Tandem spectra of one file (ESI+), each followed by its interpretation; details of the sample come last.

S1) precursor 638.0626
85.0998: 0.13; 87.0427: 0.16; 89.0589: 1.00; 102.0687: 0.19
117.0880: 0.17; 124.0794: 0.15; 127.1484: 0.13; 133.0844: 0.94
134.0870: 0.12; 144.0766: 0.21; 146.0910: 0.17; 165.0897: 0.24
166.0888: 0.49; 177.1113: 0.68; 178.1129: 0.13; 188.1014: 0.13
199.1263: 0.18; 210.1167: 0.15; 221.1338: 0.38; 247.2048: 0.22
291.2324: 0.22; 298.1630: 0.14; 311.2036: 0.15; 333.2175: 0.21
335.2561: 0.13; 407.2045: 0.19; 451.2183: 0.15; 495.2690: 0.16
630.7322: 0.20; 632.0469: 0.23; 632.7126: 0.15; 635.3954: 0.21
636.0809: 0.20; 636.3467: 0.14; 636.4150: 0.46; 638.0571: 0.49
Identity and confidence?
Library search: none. Formula: undetermined. Small ions: 127.1484 C9H19+, 89.0589 C4H9O2+. Often a marker: 89.0589 (polyethylene glycol unit); isomers are possible. Retention 6.2 min.

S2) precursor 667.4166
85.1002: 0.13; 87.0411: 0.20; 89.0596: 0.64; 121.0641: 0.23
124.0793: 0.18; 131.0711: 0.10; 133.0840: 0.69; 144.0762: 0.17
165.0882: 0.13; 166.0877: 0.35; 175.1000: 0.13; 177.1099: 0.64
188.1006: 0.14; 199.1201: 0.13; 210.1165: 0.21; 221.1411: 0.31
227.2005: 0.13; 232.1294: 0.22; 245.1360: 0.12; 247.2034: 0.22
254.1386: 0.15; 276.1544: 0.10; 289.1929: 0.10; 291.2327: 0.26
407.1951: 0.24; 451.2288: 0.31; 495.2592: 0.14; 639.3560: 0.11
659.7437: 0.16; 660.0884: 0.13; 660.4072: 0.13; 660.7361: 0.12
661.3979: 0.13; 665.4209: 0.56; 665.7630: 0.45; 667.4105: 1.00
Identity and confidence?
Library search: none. Formula: undetermined. Small ions: 144.0762 C5H10N3O2+, 89.0596 C4H9O2+, 85.1002 C6H13+. Often a marker: 89.0596 (polyethylene glycol unit); isomers are possible. Retention 6.2 min.

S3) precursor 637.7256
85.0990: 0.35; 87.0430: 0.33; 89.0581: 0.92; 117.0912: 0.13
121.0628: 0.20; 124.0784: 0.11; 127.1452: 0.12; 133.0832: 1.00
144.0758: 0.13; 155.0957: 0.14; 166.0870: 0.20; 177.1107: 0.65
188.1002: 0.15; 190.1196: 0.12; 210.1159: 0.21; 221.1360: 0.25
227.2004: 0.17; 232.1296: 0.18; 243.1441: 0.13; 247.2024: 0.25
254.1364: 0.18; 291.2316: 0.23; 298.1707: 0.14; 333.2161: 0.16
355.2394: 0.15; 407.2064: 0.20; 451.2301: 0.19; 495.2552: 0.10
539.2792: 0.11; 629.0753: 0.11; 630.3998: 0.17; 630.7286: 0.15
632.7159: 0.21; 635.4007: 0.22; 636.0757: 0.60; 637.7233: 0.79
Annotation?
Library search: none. Formula: undetermined. Small ions: 144.0758 C5H10N3O2+, 117.0912 C6H13O2+, 87.0430 C4H7O2+. Retention 6.2 min.

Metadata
Species: Homo sapiens
MS platform: maXis impact HD
Preparation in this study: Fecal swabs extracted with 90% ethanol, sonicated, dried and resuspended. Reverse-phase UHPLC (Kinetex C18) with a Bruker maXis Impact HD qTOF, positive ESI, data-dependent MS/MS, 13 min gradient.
Material: stool (fecal swab)
Extract: 90% ethanol-water
Method: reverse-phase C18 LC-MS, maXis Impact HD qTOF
Data set: American Gut Phase 1 - Metabolomics
